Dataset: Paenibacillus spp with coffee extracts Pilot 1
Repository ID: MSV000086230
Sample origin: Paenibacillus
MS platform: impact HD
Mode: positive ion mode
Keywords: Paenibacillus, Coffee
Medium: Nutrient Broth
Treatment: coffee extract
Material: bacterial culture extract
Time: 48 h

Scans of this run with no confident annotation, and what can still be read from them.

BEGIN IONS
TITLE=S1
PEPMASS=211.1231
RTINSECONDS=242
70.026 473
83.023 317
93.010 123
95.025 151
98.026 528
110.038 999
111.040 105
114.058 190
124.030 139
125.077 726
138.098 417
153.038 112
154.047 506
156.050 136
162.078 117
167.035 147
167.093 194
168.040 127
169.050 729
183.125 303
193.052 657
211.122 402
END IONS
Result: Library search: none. Formula: undetermined.

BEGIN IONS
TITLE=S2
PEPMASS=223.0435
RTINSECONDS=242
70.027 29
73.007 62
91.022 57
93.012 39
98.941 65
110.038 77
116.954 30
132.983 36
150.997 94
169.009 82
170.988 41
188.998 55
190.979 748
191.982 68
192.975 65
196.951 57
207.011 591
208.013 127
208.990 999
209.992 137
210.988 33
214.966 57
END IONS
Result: Reads as inorganic or metal-containing ion. This scan alone may not settle the call. Confidence 0.78.

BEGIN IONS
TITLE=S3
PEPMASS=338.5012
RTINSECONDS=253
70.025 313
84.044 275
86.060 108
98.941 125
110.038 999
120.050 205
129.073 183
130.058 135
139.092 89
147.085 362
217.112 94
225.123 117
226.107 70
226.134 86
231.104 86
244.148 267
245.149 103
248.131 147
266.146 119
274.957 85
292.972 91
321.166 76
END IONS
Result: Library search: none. Formula: undetermined. Fragments with one fitting formula: 86.060 C4H8NO+, 84.044 C4H6NO+. Possible markers: 84.044 (glutamate or glutamine fragment).

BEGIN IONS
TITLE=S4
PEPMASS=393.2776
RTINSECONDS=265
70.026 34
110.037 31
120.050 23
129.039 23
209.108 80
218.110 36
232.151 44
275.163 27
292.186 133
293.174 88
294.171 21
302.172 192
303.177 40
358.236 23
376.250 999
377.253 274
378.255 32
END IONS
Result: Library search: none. Candidate ion formulas, none certain: C22H37N2O4+ (score 0.55, explains 39%). The first would be C22H36N2O4 as [M+H]+. If C22H37N2O4+: peaks explained: 376.250 C22H34NO4+, 293.174 C17H25O4+, 209.108 C14H13N2+. Neutral losses: NH3 to 376.250.

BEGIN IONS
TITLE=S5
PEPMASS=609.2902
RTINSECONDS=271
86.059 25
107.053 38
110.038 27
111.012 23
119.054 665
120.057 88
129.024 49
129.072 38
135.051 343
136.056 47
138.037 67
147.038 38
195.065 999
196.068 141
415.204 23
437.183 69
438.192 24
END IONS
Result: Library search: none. Candidate ion formulas, none certain: C34H40F3N4OS+ (score 0.10, explains 91%).

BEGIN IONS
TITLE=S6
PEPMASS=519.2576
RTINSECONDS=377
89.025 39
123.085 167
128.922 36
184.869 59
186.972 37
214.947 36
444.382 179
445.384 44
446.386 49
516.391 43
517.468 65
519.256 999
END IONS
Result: Tentative composition C27H34F3N4O3+. This scan alone may not settle the call.

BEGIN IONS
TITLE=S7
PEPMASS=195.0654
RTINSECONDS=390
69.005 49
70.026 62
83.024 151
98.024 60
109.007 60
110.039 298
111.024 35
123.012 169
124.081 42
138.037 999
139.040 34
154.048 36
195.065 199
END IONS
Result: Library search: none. Formula: undetermined.

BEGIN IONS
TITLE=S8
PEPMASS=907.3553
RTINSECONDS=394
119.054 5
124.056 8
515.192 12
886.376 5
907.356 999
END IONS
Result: Tentative composition C42H60NaO20+. This scan alone may not settle the call.

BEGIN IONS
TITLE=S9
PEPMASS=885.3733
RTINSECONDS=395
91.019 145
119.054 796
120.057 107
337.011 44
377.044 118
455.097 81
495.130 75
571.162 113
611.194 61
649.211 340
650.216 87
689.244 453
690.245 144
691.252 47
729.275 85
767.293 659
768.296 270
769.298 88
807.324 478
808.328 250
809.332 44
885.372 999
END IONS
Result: Tentative composition C42H61O20+. This ion alone may not settle the call.

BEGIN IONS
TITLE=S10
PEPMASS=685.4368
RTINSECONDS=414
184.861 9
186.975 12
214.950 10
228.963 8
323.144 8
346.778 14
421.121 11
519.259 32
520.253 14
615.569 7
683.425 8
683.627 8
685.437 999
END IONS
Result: Tentative composition C42H63NaO4P+. This ion alone may not settle the call.

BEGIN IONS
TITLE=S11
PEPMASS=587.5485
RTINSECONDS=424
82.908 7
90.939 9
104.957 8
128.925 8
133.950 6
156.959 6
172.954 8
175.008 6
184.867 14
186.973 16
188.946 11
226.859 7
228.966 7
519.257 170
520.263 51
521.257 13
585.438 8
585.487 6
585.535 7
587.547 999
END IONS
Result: Reads as inorganic or metal-containing ion. This scan alone may not settle the call. Confidence 0.78.

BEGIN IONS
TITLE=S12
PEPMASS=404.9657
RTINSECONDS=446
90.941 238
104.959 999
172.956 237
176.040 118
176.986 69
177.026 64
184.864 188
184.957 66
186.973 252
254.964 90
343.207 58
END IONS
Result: Reads as inorganic or metal-containing ion. Confidence 0.80.

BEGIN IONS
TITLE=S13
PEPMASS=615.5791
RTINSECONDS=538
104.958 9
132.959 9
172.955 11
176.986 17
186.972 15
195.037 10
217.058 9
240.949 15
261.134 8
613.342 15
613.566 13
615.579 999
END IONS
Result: Reads as inorganic or metal-containing ion. Confidence 0.65.

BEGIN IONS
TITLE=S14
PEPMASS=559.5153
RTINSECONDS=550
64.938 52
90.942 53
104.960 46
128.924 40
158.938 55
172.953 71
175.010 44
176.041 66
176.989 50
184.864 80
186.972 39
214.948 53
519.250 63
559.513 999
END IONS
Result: Reads as inorganic or metal-containing ion. Confidence 0.65.

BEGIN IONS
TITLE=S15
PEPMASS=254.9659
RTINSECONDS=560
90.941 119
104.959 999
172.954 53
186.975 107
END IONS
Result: Reads as inorganic or metal-containing ion. Confidence 0.80.

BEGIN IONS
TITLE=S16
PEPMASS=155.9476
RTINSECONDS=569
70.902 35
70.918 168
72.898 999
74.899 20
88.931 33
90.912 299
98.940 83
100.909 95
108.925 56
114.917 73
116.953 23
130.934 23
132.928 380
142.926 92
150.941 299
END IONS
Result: Reads as inorganic or metal-containing ion. Confidence 0.80.

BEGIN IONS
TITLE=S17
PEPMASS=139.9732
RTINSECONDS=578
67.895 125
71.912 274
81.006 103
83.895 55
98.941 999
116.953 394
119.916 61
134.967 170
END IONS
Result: Reads as inorganic or metal-containing ion. Confidence 0.80.

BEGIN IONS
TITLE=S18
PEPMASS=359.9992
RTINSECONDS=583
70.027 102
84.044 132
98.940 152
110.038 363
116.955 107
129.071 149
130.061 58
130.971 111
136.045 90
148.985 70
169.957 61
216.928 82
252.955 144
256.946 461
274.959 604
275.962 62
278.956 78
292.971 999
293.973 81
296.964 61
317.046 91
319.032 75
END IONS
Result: Reads as inorganic or metal-containing ion. Confidence 0.80.

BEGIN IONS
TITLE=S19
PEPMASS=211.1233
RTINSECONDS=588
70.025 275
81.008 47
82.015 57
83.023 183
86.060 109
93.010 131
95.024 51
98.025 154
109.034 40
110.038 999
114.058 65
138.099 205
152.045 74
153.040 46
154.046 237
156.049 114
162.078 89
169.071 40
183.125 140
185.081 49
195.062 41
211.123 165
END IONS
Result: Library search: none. Formula: undetermined.

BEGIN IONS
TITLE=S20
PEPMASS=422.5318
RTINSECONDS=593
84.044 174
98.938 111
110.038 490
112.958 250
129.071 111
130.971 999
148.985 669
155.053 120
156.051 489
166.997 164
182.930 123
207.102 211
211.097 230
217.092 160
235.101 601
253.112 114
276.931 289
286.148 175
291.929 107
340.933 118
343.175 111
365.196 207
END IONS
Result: Reads as inorganic or metal-containing ion. This scan alone may not settle the call. Confidence 0.78.

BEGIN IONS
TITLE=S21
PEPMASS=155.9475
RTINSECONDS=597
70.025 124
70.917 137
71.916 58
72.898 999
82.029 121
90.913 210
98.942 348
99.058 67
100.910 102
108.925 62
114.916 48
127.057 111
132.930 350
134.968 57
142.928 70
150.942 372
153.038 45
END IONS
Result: Reads as inorganic or metal-containing ion. Confidence 0.80.
